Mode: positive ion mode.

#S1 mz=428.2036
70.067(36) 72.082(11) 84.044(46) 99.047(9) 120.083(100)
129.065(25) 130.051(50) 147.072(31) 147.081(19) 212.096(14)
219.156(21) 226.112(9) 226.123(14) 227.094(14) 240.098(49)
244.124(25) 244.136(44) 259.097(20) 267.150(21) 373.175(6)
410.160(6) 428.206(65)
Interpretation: Fragments with one fitting formula: 130.051 C5H8NO3+, 129.065 C5H9N2O2+, 84.044 C4H6NO+. tR 9.9 min.

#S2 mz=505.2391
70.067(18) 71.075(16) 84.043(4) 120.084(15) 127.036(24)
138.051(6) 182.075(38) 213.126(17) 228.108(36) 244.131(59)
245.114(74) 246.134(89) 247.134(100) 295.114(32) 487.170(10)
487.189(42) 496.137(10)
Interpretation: Ion formula probably C23H38KN4O6+. This ion alone may not settle the call. tR 9.8 min.
Annotated peaks: m/z 247.134 C15H19O3+; m/z 246.134 C11H20NO5+; m/z 213.126 C10H22KO2+

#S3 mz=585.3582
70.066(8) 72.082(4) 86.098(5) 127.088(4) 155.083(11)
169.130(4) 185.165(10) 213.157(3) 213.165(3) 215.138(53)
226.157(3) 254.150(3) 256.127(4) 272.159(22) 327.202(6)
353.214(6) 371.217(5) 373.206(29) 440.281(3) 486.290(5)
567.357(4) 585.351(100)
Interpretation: Fragments with one fitting formula: 127.088 C6H11N2O+, 70.066 C4H8N+. tR 9.5 min.

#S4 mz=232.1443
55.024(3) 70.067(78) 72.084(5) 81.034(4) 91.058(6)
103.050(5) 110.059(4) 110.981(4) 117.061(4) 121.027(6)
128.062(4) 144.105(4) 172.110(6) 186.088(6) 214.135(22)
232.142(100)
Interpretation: Precursor loses H2O to 214.135. tR 9.7 min.

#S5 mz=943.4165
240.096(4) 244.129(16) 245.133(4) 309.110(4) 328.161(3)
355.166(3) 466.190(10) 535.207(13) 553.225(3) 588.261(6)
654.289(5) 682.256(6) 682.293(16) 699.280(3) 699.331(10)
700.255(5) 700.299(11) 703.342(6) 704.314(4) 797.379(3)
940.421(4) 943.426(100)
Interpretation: Unknown. tR 9.6 min.

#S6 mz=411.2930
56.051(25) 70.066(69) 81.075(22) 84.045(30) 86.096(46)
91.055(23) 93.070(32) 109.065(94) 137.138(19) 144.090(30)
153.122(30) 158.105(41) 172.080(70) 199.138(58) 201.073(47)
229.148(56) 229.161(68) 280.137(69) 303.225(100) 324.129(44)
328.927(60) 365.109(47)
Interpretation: Fragments with one fitting formula: 93.070 C7H9+, 91.055 C7H7+, 86.096 C5H12N+, 84.045 C4H6NO+, 70.066 C4H8N+. tR 9.7 min.

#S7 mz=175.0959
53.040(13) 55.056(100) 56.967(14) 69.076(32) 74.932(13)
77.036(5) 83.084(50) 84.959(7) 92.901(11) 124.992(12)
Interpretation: Likely formula C8H14O4 ([M+H]+, ion C8H15O4+). Some main peaks are unassigned, so the spectrum may be mixed. tR 9.7 min.

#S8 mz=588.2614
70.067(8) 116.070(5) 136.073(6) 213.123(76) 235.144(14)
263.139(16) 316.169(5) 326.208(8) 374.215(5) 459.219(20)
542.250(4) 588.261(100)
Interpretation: Precursor loses C5H7NO3 to 459.219. Fragments with one fitting formula: 116.070 C5H10NO2+. tR 9.7 min.

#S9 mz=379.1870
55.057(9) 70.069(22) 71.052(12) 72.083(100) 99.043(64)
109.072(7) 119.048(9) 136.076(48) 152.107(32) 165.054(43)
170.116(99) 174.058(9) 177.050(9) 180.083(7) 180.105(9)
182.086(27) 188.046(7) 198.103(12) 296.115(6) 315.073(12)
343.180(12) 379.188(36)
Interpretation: Likely formula C19H26N2O6 ([M+H]+, ion C19H27N2O6+). tR 9.9 min.

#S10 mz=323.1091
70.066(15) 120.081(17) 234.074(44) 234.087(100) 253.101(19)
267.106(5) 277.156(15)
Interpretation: Fragments with one fitting formula: 120.081 C8H10N+, 70.066 C4H8N+. tR 9.9 min.

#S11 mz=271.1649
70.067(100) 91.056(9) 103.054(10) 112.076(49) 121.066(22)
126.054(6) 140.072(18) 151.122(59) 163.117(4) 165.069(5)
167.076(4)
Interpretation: Fragments with one fitting formula: 140.072 C7H10NO2+, 121.066 C8H9O+, 103.054 C8H7+. tR 9.6 min.

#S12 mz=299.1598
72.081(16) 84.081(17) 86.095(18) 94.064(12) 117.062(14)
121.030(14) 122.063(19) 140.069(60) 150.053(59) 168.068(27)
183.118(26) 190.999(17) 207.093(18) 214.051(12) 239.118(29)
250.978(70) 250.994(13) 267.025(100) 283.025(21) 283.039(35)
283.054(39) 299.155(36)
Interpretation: Fragments with one fitting formula: 84.081 C5H10N+, 72.081 C4H10N+. tR 9.8 min.

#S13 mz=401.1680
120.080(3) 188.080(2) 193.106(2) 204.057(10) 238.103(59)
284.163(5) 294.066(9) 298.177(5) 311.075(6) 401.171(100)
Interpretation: Composition C19H26N2NaO6+; not identified further. This ion alone may not settle the call. tR 9.9 min.

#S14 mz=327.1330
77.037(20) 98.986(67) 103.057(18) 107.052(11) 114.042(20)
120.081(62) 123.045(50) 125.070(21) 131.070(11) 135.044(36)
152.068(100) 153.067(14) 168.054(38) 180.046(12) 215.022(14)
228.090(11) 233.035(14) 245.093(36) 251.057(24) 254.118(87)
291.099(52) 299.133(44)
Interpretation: Ion formula probably C18H19N2O4+. tR 9.6 min.
Annotated peaks: m/z 254.118 C16H16NO2+ (C2H3NO2 lost); m/z 251.057 C15H9NO3+•; m/z 245.093 C13H13N2O3+ (C5H6O lost); m/z 228.090 C13H12N2O2+•; m/z 168.054 C7H8N2O3+•; m/z 153.067 C7H9N2O2+; m/z 135.044 C8H7O2+; m/z 131.070 C6H11O3+; m/z 123.045 C7H7O2+; m/z 120.081 C8H10N+

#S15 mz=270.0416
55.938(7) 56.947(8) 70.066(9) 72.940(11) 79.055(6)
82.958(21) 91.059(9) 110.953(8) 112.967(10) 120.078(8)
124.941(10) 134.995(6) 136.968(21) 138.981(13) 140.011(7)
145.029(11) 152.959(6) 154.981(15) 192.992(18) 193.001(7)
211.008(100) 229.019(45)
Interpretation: Not annotated. tR 9.7 min.

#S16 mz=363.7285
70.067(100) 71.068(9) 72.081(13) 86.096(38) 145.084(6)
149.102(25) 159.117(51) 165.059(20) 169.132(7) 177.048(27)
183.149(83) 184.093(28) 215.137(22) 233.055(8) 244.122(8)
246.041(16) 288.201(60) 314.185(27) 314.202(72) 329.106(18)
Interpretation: Fragments with one fitting formula: 159.117 C12H15+, 86.096 C5H12N+, 72.081 C4H10N+. tR 9.8 min.

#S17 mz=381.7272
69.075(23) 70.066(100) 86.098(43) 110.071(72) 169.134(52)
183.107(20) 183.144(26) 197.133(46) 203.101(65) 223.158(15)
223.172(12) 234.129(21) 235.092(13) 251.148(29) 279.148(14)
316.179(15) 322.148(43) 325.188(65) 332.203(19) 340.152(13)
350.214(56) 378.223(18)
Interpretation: Fragments with one fitting formula: 86.098 C5H12N+, 70.066 C4H8N+. tR 9.6 min.

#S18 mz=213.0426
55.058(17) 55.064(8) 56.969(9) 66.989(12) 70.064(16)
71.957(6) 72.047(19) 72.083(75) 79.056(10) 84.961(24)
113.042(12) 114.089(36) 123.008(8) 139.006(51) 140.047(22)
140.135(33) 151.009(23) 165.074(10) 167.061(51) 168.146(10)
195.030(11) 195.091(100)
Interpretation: Fragments with one fitting formula: 70.064 C4H8N+. tR 9.7 min.

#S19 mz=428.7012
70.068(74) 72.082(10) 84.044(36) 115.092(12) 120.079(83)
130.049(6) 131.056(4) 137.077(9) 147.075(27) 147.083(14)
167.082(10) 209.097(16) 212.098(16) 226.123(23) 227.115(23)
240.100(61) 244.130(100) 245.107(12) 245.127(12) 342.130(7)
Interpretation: Fragments with one fitting formula: 84.044 C4H6NO+, 72.082 C4H10N+. tR 9.9 min.

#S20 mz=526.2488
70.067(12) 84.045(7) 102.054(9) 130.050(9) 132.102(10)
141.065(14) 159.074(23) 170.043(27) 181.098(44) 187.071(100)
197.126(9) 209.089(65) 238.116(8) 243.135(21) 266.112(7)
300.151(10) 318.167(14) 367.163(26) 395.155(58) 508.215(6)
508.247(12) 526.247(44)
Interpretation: Fragments with one fitting formula: 130.050 C5H8NO3+, 102.054 C4H8NO2+, 84.045 C4H6NO+. tR 9.6 min.

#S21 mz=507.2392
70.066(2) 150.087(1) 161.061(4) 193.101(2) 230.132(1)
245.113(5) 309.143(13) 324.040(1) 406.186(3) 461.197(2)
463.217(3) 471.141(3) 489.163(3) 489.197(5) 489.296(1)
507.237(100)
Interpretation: Precursor loses C2H6O to 461.197. Fragments with one fitting formula: 70.066 C4H8N+. tR 9.7 min.

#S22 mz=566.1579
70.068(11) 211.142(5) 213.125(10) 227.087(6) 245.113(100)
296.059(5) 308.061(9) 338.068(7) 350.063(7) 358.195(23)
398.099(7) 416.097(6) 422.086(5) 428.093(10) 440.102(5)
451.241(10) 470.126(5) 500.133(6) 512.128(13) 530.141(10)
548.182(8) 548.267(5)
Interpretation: Precursor loses 2 H2O to 530.141, 3 H2O to 512.128. tR 9.9 min.

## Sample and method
Source given for the study: vinegar
Mass spectrometer: Agilent 5977B,  TripleTOF5600
This injection: material: commercial vinegar
Dataset: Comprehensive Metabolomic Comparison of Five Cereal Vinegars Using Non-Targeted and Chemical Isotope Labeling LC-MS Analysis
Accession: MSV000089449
